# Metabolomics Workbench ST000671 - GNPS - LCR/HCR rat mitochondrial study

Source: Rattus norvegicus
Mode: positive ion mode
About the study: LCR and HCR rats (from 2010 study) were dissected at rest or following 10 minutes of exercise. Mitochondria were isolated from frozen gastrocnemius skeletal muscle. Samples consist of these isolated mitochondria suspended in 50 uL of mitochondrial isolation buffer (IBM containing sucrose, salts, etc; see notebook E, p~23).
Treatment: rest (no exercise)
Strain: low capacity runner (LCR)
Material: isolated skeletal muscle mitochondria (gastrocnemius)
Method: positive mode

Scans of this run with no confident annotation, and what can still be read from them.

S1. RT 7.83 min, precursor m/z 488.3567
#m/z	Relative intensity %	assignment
89.058	1
133.083	4
165.094	2
221.142	1
233.191	4	C16H25O+
255.161	1
277.217	2
359.209	19
471.330	40	C26H47O7+
488.359	100	precursor
Annotation: Ion formula probably C26H50NO7+. The call may need more than this one scan. Confidence 0.73.
Possible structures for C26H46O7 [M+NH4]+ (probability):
  CC(C)(C)CC(C)(C)c1ccc(OCCOCCOCCOCCOCCOCCO)cc1 (0.44)
  other (0.56)

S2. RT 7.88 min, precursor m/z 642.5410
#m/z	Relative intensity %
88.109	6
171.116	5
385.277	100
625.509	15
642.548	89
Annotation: Ion formula probably C41H72NO4+. This scan alone may not settle the call.

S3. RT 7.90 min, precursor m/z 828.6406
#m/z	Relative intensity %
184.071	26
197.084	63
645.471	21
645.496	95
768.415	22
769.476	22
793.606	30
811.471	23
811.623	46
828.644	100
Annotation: Ion formula probably C47H91NO8P+. This scan alone may not settle the call.
